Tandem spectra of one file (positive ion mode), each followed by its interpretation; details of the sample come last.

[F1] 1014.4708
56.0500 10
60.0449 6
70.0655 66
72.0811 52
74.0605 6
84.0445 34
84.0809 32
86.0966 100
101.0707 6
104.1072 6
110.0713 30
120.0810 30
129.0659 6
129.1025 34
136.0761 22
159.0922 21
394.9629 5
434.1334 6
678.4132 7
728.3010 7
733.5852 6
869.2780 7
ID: By mass alone: 159.0922 C10H11N2+, 136.0761 C8H10NO+, 129.1025 C6H13N2O+, 129.0659 C5H9N2O2+, 120.0810 C8H10N+, 110.0713 C5H8N3+, 104.1072 C5H14NO+, 101.0707 C4H9N2O+, 86.0966 C5H12N+, 84.0809 C5H10N+, 84.0445 C4H6NO+, 74.0605 C3H8NO+, 72.0811 C4H10N+, 70.0655 C4H8N+, 60.0449 C2H6NO+, 56.0500 C3H6N+. Retention 5.6 min.

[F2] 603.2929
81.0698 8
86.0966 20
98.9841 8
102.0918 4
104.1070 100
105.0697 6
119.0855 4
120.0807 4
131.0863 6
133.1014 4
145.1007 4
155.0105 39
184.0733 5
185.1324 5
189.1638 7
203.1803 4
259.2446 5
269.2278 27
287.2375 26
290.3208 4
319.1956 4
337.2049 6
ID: By mass alone: 131.0863 C10H11+, 105.0697 C8H9+, 104.1070 C5H14NO+, 86.0966 C5H12N+, 81.0698 C6H9+. Retention 6.0 min.

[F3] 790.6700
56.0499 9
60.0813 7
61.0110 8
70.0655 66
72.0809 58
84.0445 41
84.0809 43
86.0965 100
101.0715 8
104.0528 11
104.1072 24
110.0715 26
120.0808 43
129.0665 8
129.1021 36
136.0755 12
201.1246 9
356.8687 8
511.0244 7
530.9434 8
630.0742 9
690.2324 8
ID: By mass alone: 120.0808 C8H10N+, 104.1072 C5H14NO+, 101.0715 C4H9N2O+, 86.0965 C5H12N+, 84.0809 C5H10N+, 84.0445 C4H6NO+, 72.0809 C4H10N+, 70.0655 C4H8N+, 60.0813 C3H10N+, 56.0499 C3H6N+. Retention 5.8 min.

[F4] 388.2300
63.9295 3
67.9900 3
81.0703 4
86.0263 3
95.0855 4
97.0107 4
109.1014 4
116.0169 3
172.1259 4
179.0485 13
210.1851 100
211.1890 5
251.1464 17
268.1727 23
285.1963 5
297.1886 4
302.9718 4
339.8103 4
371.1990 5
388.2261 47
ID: Tentative formulas, best first: C23H34NO2S+ 0.83. The first would be C23H33NO2S as [M+H]+. Under C23H34NO2S+: fragment formulas: 268.1727 C15H26NOS+, 251.1464 C15H23OS+, 210.1851 C13H24NO+, 179.0485 C13H7O+, 109.1014 C8H13+, 81.0703 C6H9+. Retention 4.0 min.

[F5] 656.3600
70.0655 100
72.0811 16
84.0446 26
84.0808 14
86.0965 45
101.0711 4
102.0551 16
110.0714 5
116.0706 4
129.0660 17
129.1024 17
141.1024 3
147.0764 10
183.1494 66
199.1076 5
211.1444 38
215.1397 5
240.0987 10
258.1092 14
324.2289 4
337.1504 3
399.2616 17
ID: By mass alone: 147.0764 C5H11N2O3+, 129.1024 C6H13N2O+, 129.0660 C5H9N2O2+, 110.0714 C5H8N3+, 102.0551 C4H8NO2+, 86.0965 C5H12N+, 84.0808 C5H10N+, 84.0446 C4H6NO+, 72.0811 C4H10N+, 70.0655 C4H8N+. Retention 2.5 min.

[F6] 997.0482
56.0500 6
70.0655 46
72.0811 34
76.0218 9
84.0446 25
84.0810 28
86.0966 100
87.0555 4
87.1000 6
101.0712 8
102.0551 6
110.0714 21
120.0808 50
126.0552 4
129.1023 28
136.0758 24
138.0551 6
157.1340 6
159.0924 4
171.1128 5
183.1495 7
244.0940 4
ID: By mass alone: 157.1340 C8H17N2O+, 138.0551 C7H8NO2+, 136.0758 C8H10NO+, 129.1023 C6H13N2O+, 120.0808 C8H10N+, 110.0714 C5H8N3+, 102.0551 C4H8NO2+, 101.0712 C4H9N2O+, 86.0966 C5H12N+, 84.0810 C5H10N+, 84.0446 C4H6NO+, 72.0811 C4H10N+, 70.0655 C4H8N+, 56.0500 C3H6N+. Retention 5.2 min.

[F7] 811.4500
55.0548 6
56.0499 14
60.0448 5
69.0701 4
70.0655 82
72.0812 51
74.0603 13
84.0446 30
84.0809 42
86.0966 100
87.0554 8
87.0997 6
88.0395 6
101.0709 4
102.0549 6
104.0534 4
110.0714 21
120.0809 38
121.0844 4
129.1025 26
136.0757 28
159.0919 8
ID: By mass alone: 159.0919 C10H11N2+, 136.0757 C8H10NO+, 129.1025 C6H13N2O+, 120.0809 C8H10N+, 110.0714 C5H8N3+, 102.0549 C4H8NO2+, 88.0395 C3H6NO2+, 87.0554 C3H7N2O+, 86.0966 C5H12N+, 84.0809 C5H10N+, 84.0446 C4H6NO+, 74.0603 C3H8NO+, 72.0812 C4H10N+, 70.0655 C4H8N+, 56.0499 C3H6N+, 55.0548 C4H7+. Retention 5.4 min.

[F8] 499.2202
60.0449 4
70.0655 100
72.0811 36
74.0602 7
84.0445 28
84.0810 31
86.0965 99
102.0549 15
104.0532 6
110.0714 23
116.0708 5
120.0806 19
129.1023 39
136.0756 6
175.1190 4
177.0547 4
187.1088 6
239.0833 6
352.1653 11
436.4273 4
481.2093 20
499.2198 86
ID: Losses from the precursor: H2O to 481.2093. By mass alone: 129.1023 C6H13N2O+, 120.0806 C8H10N+, 116.0708 C5H10NO2+, 110.0714 C5H8N3+, 102.0549 C4H8NO2+, 86.0965 C5H12N+, 84.0810 C5H10N+, 84.0445 C4H6NO+, 74.0602 C3H8NO+, 72.0811 C4H10N+, 70.0655 C4H8N+. Retention 3.1 min.

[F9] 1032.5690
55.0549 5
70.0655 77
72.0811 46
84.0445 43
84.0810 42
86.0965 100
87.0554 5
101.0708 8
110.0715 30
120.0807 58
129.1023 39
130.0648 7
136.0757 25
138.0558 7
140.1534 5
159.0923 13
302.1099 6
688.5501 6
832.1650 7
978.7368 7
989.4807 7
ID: Tentative composition C54H86N3O12S2+. This ion alone may not settle the call. Retention 5.5 min.
Assigned peaks: 55.0549 = C4H7+; 70.0655 = C4H8N+; 72.0811 = C4H10N+; 84.0445 = C4H6NO+; 84.0810 = C5H10N+; 86.0965 = C5H12N+; 87.0554 = C3H7N2O+; 101.0708 = C4H9N2O+; 110.0715 = C5H8N3+; 120.0807 = C8H10N+; 129.1023 = C6H13N2O+; 130.0648 = C9H8N+; 136.0757 = C8H10NO+; 138.0558 = C7H8NO2+; 159.0923 = C10H11N2+

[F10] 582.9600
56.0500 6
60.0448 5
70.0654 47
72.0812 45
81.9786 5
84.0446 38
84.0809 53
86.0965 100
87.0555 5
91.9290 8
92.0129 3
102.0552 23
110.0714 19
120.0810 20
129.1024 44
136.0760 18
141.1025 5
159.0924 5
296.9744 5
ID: By mass alone: 136.0760 C8H10NO+, 129.1024 C6H13N2O+, 120.0810 C8H10N+, 110.0714 C5H8N3+, 102.0552 C4H8NO2+, 86.0965 C5H12N+, 84.0809 C5H10N+, 84.0446 C4H6NO+, 72.0812 C4H10N+, 70.0654 C4H8N+, 56.0500 C3H6N+. Retention 3.8 min.

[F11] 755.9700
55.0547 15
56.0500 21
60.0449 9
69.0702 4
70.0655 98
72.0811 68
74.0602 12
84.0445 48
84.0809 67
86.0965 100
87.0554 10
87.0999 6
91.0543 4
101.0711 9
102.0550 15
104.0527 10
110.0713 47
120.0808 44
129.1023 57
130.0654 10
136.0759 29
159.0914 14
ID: By mass alone: 159.0914 C10H11N2+, 136.0759 C8H10NO+, 130.0654 C9H8N+, 129.1023 C6H13N2O+, 120.0808 C8H10N+, 110.0713 C5H8N3+, 102.0550 C4H8NO2+, 101.0711 C4H9N2O+, 87.0554 C3H7N2O+, 86.0965 C5H12N+, 84.0809 C5H10N+, 84.0445 C4H6NO+, 74.0602 C3H8NO+, 72.0811 C4H10N+, 70.0655 C4H8N+, 60.0449 C2H6NO+, 56.0500 C3H6N+, 55.0547 C4H7+. Retention 4.6 min.

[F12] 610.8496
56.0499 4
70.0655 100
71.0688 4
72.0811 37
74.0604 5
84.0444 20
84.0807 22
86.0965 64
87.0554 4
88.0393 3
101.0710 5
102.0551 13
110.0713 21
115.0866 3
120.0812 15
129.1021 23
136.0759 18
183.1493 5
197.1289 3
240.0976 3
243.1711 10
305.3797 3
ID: By mass alone: 136.0759 C8H10NO+, 120.0812 C8H10N+, 110.0713 C5H8N3+, 102.0551 C4H8NO2+, 86.0965 C5H12N+, 84.0807 C5H10N+, 84.0444 C4H6NO+, 74.0604 C3H8NO+, 72.0811 C4H10N+, 70.0655 C4H8N+. Retention 3.0 min.

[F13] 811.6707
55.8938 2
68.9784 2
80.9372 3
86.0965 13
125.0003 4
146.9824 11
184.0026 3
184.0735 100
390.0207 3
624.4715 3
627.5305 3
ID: Likely the lipid SM 42:3;O2 (C47H91N2O6P, [M+H]+). Retention 8.2 min.
Assigned peaks: 86.0965 = C5H12N+; 125.0003 = C2H6O4P+; 184.0735 = C5H15NO4P+

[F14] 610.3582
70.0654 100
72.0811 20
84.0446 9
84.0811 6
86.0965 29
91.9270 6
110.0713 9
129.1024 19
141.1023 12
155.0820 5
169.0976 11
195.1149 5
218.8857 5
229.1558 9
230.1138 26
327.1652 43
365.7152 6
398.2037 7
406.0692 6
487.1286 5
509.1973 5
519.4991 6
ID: By mass alone: 141.1023 C7H13N2O+, 129.1024 C6H13N2O+, 110.0713 C5H8N3+, 86.0965 C5H12N+, 84.0811 C5H10N+, 84.0446 C4H6NO+, 72.0811 C4H10N+, 70.0654 C4H8N+. Retention 2.2 min.

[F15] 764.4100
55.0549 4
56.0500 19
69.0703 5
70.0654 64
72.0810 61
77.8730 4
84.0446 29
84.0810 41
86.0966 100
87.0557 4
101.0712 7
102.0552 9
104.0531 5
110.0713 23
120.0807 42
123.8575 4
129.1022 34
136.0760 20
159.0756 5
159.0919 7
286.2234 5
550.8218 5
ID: By mass alone: 159.0919 C10H11N2+, 136.0760 C8H10NO+, 120.0807 C8H10N+, 110.0713 C5H8N3+, 102.0552 C4H8NO2+, 101.0712 C4H9N2O+, 86.0966 C5H12N+, 84.0810 C5H10N+, 84.0446 C4H6NO+, 72.0810 C4H10N+, 70.0654 C4H8N+, 69.0703 C5H9+, 56.0500 C3H6N+. Retention 5.5 min.

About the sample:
Species: Mus musculus
Acquired on: Q Exactive
Preparation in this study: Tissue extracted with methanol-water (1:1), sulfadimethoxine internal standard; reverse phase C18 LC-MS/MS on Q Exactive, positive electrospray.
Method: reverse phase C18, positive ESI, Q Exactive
Material: stomach
Extract: methanol-water (1:1)
Data set: ABX 3D Mouse Plates 1-16
Repository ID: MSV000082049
